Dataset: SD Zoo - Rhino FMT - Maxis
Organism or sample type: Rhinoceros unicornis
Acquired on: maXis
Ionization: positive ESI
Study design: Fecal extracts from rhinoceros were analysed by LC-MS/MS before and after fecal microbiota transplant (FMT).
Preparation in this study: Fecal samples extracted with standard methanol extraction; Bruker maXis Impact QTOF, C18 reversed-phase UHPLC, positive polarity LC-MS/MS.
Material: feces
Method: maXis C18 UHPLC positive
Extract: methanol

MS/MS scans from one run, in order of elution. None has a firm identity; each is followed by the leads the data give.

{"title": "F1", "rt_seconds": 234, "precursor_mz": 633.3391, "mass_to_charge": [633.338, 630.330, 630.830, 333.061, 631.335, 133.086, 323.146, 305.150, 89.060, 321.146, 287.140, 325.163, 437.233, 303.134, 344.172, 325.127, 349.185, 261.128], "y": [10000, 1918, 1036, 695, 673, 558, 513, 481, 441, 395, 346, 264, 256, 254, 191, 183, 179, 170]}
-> Small ions: 89.060 C4H9O2+.

{"title": "F2", "rt_seconds": 234, "precursor_mz": 611.3488, "mass_to_charge": [133.086, 333.063, 89.060, 177.113, 111.044, 137.065, 608.310, 239.148, 155.069, 87.044, 243.125, 311.080, 131.070, 609.318, 608.829, 287.151, 90.063, 331.174], "y": [10000, 4636, 4596, 2767, 2417, 2331, 2127, 2042, 1700, 1691, 1623, 1315, 1256, 1136, 1025, 990, 956, 956], "assignment": ["", "C17H9N4O4+", "", "", "C6H7O2+", "", "", "", "", "C4H7O2+", "", "", "C6H11O3+", "", "", "", "", "C16H27O7+"]}
-> Best ion formula, uncertain: C33H47N4O7+. A better scan would help confirm this. Estimated probability 0.67.

{"title": "F3", "rt_seconds": 235, "precursor_mz": 311.0813, "mass_to_charge": [156.077, 108.045, 156.012, 92.050, 311.081, 245.103, 154.062, 173.059, 218.023, 155.069, 157.080, 230.081, 141.054, 127.051, 109.048, 157.015, 157.049, 110.060], "y": [10000, 4053, 3745, 1641, 1511, 1144, 1054, 913, 911, 717, 659, 482, 457, 404, 294, 224, 223, 180], "assignment": ["C6H10N3O2+ from *Nc1cc(OC)nc(OC)n1", "C6H6NO+", "C6H6NO2S+ from *S(=O)(=O)c1ccc(N)cc1", "C6H6N+ from *c1ccc(N)cc1", "C12H15N4O4S+ precursor", "C12H13N4O2+ loss of H2O2S", "C6H8N3O2+ from *Nc1cc(OC)nc(OC)n1", "", "C6H8N3O4S+ from *S(=O)(=O)Nc1cc(OC)nc(OC)n1", "", "", "", "", "C5H7N2O2+", "", "", "", ""]}
-> [M+H]+ of C12H14N4O4S, probably Sulfadimethoxine, COc1cc(NS(=O)(=O)c2ccc(N)cc2)nc(OC)n1. Estimated probability 0.79.
Candidates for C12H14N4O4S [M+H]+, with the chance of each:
- 79% Sulfadimethoxine, COc1cc(NS(=O)(=O)c2ccc(N)cc2)nc(OC)n1
- 9% sulphamoprine, COc1cc(OC)nc(NS(=O)(=O)c2ccc(N)cc2)n1
- 5% Sulfadoxine, COc1ncnc(NS(=O)(=O)c2ccc(N)cc2)c1OC
- 7% other

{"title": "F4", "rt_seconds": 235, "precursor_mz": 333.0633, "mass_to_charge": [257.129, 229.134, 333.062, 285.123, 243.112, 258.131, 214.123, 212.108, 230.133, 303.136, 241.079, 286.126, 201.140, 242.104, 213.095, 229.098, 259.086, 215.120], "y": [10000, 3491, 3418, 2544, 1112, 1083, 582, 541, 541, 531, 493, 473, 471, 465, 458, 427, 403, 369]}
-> The ion is C12H14N4NaO4S+. Another ion of the same compound would help confirm this. Much of the strong signal is not assigned to this ion.

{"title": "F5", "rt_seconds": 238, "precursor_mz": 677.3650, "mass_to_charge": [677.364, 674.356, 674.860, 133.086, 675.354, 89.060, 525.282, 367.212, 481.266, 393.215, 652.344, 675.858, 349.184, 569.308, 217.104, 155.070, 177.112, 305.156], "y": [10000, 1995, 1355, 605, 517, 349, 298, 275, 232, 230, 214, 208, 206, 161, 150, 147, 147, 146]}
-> Small ions: 89.060 C4H9O2+.

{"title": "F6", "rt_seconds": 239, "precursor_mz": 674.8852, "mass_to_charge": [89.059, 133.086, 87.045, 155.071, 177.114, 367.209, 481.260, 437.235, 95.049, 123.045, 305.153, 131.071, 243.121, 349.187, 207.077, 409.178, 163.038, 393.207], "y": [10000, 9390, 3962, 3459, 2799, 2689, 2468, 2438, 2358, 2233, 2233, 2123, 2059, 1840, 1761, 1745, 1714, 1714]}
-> Small ions: 89.059 C4H9O2+, 87.045 C4H7O2+.

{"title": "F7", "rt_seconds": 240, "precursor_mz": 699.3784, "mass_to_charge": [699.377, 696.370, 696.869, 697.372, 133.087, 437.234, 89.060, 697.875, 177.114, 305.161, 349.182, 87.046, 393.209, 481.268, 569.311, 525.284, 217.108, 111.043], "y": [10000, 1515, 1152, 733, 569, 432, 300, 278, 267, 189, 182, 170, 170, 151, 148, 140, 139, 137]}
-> Small ions: 89.060 C4H9O2+, 87.046 C4H7O2+.

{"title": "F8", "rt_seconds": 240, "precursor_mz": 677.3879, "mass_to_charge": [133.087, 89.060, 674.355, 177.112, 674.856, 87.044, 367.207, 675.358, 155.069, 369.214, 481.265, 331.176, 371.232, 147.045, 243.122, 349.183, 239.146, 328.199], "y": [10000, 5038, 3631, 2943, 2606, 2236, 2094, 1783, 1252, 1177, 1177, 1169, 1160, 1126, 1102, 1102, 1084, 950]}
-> Small ions: 89.060 C4H9O2+, 87.044 C4H7O2+.

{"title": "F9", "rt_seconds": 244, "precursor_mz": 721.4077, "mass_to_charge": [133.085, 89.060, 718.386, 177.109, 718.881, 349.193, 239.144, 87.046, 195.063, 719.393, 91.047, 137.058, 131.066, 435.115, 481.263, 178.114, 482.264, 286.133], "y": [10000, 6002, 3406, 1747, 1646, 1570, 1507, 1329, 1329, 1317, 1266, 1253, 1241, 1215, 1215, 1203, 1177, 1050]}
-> Small ions: 89.060 C4H9O2+, 87.046 C4H7O2+.

{"title": "F10", "rt_seconds": 244, "precursor_mz": 367.2097, "mass_to_charge": [367.211, 365.199, 137.060, 349.197, 121.065, 93.070, 123.041, 323.062, 323.097, 147.077, 123.081, 309.168, 133.063, 145.103, 125.058, 110.071, 209.077, 248.161], "y": [10000, 1473, 1097, 928, 721, 682, 617, 606, 540, 535, 508, 475, 458, 458, 437, 426, 420, 415], "assignment": ["C18H32NaO6+ precursor", "", "C8H9O2+", "C18H30NaO5+ loss of H2O", "C8H9O+", "C7H9+", "", "", "", "", "C8H11O+", "C15H26NaO5+ loss of C3H6O", "C7H10NaO+", "", "C5H10NaO2+", "", "C9H14NaO4+", ""]}
-> Best ion formula, uncertain: C18H32NaO6+. A better scan would help confirm this. Estimated probability 0.69.

{"title": "F11", "rt_seconds": 247, "precursor_mz": 179.0709, "mass_to_charge": [119.049, 91.055, 147.045, 120.054, 118.044, 137.062, 148.048, 163.039, 176.980, 158.969, 121.026, 101.038], "y": [10000, 9346, 7891, 1031, 689, 623, 613, 556, 471, 461, 390, 366], "assignment": ["C8H7O+ loss of C2H4O2", "C7H7+ loss of C3H4O3", "C9H7O2+ loss of CH4O", "", "", "", "", "C9H7O3+ loss of CH4", "", "", "", ""]}
-> [M+H]+ of C10H10O3; best candidate, uncertain: Methyl 4-hydroxycinnamate, COC(=O)C=Cc1ccc(O)cc1. Estimated probability 0.67.
Candidates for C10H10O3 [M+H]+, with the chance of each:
- 67% Methyl 4-hydroxycinnamate, COC(=O)C=Cc1ccc(O)cc1
- 33% other

{"title": "F12", "rt_seconds": 250, "precursor_mz": 593.3339, "mass_to_charge": [344.174, 343.166, 593.331, 345.177, 468.250, 469.256, 470.265, 346.181, 471.268, 591.314, 285.160, 271.145, 325.158], "y": [10000, 5312, 3364, 2449, 2157, 1465, 1186, 363, 276, 231, 226, 160, 133], "assignment": ["", "C19H23N2O4+", "C33H45N4O6+ precursor", "", "C26H34N3O5+", "C28H37O6+", "C26H36N3O5+", "", "", "", "", "", ""]}
-> Ion C33H45N4O6+, likely [M+H]+ of C33H44N4O6; structure open. Class: Tetrapyrroles and derivatives. Estimated probability 0.73.
Candidates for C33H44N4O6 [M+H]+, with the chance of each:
- 16% CCC1=C(C)C(Cc2[nH]c(C=C3N=C(CC4NC(=O)C(C)C4CC)C(C)=C3CCC(=O)O)c(CCC(=O)O)c2C)NC1=O (in silico)
- 84% other

{"title": "F13", "rt_seconds": 257, "precursor_mz": 334.2372, "mass_to_charge": [334.238, 272.202, 190.124, 162.092, 176.107, 244.212, 191.125, 273.208, 145.103, 157.014, 290.204, 204.140, 255.096, 157.102, 161.135, 118.066, 105.067, 160.110], "y": [10000, 1863, 616, 495, 462, 440, 390, 330, 311, 286, 275, 239, 231, 228, 223, 220, 214, 212], "assignment": ["C20H32NO3+ precursor", "C18H26NO+ loss of C2H6O2", "C12H16NO+", "C10H12NO+", "C11H14NO+", "", "", "", "C11H13+", "", "", "C13H18NO+", "", "C12H13+", "C12H17+", "C8H8N+", "", ""]}
-> Best ion formula, uncertain: C20H32NO3+. Estimated probability 0.70.

{"title": "F14", "rt_seconds": 262, "precursor_mz": 527.4176, "mass_to_charge": [527.415, 171.149, 100.076, 298.237, 411.329, 123.042, 343.089, 193.084, 485.402, 97.064, 299.240, 525.283, 135.080, 283.116, 369.317, 524.326, 137.058, 509.410], "y": [10000, 3635, 2246, 2140, 975, 947, 908, 902, 745, 734, 712, 689, 661, 555, 538, 527, 521, 521], "assignment": ["C28H55N4O5+ precursor", "C9H19N2O+", "C5H10NO+", "C17H32NO3+", "", "", "", "C6H13N2O5+", "", "", "", "", "C9H11O+", "", "C26H41O+", "", "C3H9N2O4+", "C28H53N4O4+ loss of H2O"]}
-> Ion C28H55N4O5+, likely [M+H]+ of C28H54N4O5; structure open. A better scan would help confirm this. Estimated probability 0.90.

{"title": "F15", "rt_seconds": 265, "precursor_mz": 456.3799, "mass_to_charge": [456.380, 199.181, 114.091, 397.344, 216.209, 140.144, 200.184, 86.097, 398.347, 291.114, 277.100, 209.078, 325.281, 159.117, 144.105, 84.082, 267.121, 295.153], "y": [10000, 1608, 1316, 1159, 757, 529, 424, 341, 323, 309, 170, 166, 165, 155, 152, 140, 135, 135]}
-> Ranked ion formulas (unconfirmed): C25H50N3O4+ (score 0.79, explains 65%). If right, neutral C25H49N3O4, [M+H]+. Assuming C25H50N3O4+: fragment formulas: 397.344 C23H45N2O3+, 216.209 C11H26N3O+, 199.181 C11H23N2O+, 159.117 C12H15+, 140.144 C9H18N+, 114.091 C6H12NO+, 86.097 C5H12N+, 84.082 C5H10N+.

{"title": "F16", "rt_seconds": 269, "precursor_mz": 390.2650, "mass_to_charge": [390.265, 272.202, 290.210, 273.205, 291.216, 107.046, 101.060, 137.060, 292.227, 311.082, 198.082, 244.198, 261.111, 388.246], "y": [10000, 3489, 2053, 524, 413, 254, 222, 213, 206, 180, 176, 156, 156, 143], "assignment": ["C23H36NO4+ precursor", "C18H26NO+", "", "", "", "", "C5H9O2+", "C8H9O2+", "C18H30NO2+ loss of C5H6O2", "", "", "", "", ""]}
-> Ion C23H36NO4+, likely [M+H]+ of C23H35NO4; structure open. Estimated probability 0.79.

{"title": "F17", "rt_seconds": 271, "precursor_mz": 341.1392, "mass_to_charge": [267.103, 249.091, 295.098, 225.092, 221.097, 268.105, 277.089, 250.096, 207.082, 197.098, 253.085, 173.059, 296.100, 107.049, 239.107, 231.083, 211.076, 222.098], "y": [10000, 7261, 4927, 3914, 3911, 2065, 1958, 1702, 1375, 1183, 1161, 1149, 889, 781, 727, 722, 594, 497], "assignment": ["C17H15O3+ loss of C3H6O2", "C17H13O2+ loss of C3H8O3", "C18H15O4+ loss of C2H6O", "C15H13O2+", "C16H13O+", "", "C18H13O3+ loss of C2H8O2", "", "C15H11O+", "C14H13O+", "C16H13O3+ loss of C4H8O2", "C11H9O2+", "", "C7H7O+", "C16H15O2+", "C17H11O+", "C14H11O2+", ""]}
-> Ion C20H21O5+, likely [M+H]+ of C20H20O5; structure open. Estimated probability 0.85.

{"title": "F18", "rt_seconds": 330, "precursor_mz": 376.2601, "mass_to_charge": [376.260, 302.187, 292.202, 293.188, 209.129, 275.176, 218.129, 303.189, 358.249, 208.145, 126.055, 294.191, 219.116, 210.129, 125.072, 274.191, 191.117, 359.252], "y": [10000, 3792, 2883, 1764, 1733, 1205, 857, 660, 434, 361, 311, 293, 268, 239, 212, 159, 156, 139], "assignment": ["C21H34N3O3+ precursor", "C17H24N3O2+ loss of C4H10O", "C16H26N3O2+ from *Nc1cc(NC(=O)C(C)(C)C)cc(NC(=O)C(C)(C)C)c1", "", "C11H17N2O2+", "C16H23N2O2+ from *c1cc(NC(=O)C(C)(C)C)cc(NC(=O)C(C)(C)C)c1", "C12H16N3O+", "", "C21H32N3O2+ loss of H2O", "C11H18N3O+", "C6H8NO2+", "", "", "", "C6H9N2O+", "C16H24N3O+", "C11H15N2O+", ""]}
-> [M+H]+ of C21H33N3O3, probably CC(C)(C)C(=O)Nc1cc(NC(=O)C(C)(C)C)cc(NC(=O)C(C)(C)C)c1. Class: Benzene and substituted derivatives. Estimated probability 0.71.
Candidates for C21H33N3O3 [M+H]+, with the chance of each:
- 71% CC(C)(C)C(=O)Nc1cc(NC(=O)C(C)(C)C)cc(NC(=O)C(C)(C)C)c1
- 29% other

{"title": "F19", "rt_seconds": 331, "precursor_mz": 393.2871, "mass_to_charge": [376.260, 377.264, 302.185, 293.189, 292.203, 209.131, 358.250, 378.264, 275.177, 123.082, 209.080, 303.190, 376.321, 218.129, 335.183, 210.132, 208.143, 261.099], "y": [10000, 2396, 1327, 905, 738, 626, 576, 266, 237, 155, 151, 145, 140, 133, 129, 112, 109, 109], "assignment": ["C21H34N3O3+ loss of NH3", "", "", "C16H25N2O3+", "C16H26N3O2+", "C11H17N2O2+", "C21H32N3O2+ loss of H2O + NH3", "", "", "", "", "", "", "", "", "", "", ""]}
-> [M+NH4]+ of C21H33N3O3; best candidate, uncertain: CC(C)(C)C(=O)Nc1cc(NC(=O)C(C)(C)C)cc(NC(=O)C(C)(C)C)c1. Estimated probability 0.67.
Candidates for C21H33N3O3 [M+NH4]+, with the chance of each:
- 67% CC(C)(C)C(=O)Nc1cc(NC(=O)C(C)(C)C)cc(NC(=O)C(C)(C)C)c1
- 5% N-[3,5-bis(2-methylbutanoylamino)phenyl]-2-methylbutanamide, CCC(C)C(=O)Nc1cc(NC(=O)C(C)CC)cc(NC(=O)C(C)CC)c1
- 28% other

{"title": "F20", "rt_seconds": 337, "precursor_mz": 396.2526, "mass_to_charge": [224.238, 242.249, 225.242, 123.040, 265.102, 322.215, 209.080, 121.064, 193.082, 93.068, 173.095, 376.254], "y": [10000, 1842, 1464, 597, 597, 583, 550, 434, 406, 382, 364, 354], "assignment": ["C15H30N+", "C15H32NO+", "", "", "", "C15H33NO4P+ loss of C3H6O2", "", "", "", "", "", ""]}
-> Ion C18H39NO6P+, likely [M+H]+ of C18H38NO6P; structure open. Estimated probability 0.71.

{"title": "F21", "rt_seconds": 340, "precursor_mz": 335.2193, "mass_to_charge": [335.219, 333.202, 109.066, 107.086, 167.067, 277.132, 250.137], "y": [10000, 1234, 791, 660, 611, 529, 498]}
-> Best ion formula, uncertain: C18H32NaO4+.

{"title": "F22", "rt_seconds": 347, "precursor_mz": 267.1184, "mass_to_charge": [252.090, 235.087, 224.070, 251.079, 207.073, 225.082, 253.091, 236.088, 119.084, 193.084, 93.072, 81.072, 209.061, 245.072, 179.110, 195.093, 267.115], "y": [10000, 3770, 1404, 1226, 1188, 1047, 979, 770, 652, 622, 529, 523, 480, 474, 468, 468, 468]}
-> Likely metal adduct ion. A better scan would help confirm this. Estimated probability 0.77.

{"title": "F23", "rt_seconds": 356, "precursor_mz": 410.2673, "mass_to_charge": [238.253, 256.264, 239.260, 157.017, 257.263, 336.232, 145.104, 142.028, 179.102, 155.014, 207.094, 109.099, 237.106, 84.086, 100.075, 179.066, 98.980, 129.072], "y": [10000, 3564, 1738, 659, 595, 564, 555, 511, 500, 488, 416, 352, 348, 332, 328, 328, 320, 308], "assignment": ["C16H32N+", "C16H34NO+", "", "", "", "C16H35NO4P+ loss of C3H6O2", "", "C2H9NO4P+", "", "", "", "", "", "", "", "", "", ""]}
-> Probably LPE O-14:1, C19H40NO6P, as [M+H]+. Estimated probability 0.89.

{"title": "F24", "rt_seconds": 373, "precursor_mz": 424.2832, "mass_to_charge": [252.270, 270.281, 253.273, 424.282, 155.011, 350.243, 237.112, 163.073, 165.051, 271.280, 209.082, 131.087, 187.147, 123.044, 107.087, 189.166, 175.025, 121.101], "y": [10000, 3369, 2212, 1019, 946, 836, 832, 590, 562, 562, 558, 475, 448, 443, 439, 439, 425, 421], "assignment": ["C17H34N+", "C17H36NO+", "", "C20H43NO6P+ precursor", "C3H8O5P+", "C17H37NO4P+ loss of C3H6O2", "", "", "", "", "", "C10H11+", "C14H19+", "", "C8H11+", "C14H21+", "", "C9H13+"]}
-> Ion C20H43NO6P+, likely [M+H]+ of C20H42NO6P; structure open. Class: Glycerophospholipids. Estimated probability 0.85.

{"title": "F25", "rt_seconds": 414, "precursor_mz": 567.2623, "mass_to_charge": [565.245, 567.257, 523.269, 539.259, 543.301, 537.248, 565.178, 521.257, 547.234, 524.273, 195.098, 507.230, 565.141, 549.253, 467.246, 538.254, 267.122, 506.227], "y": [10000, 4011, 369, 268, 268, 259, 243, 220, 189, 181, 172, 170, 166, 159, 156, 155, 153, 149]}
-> Ranked ion formulas (unconfirmed): C33H35N4O5+ (score 0.37, explains 74%).
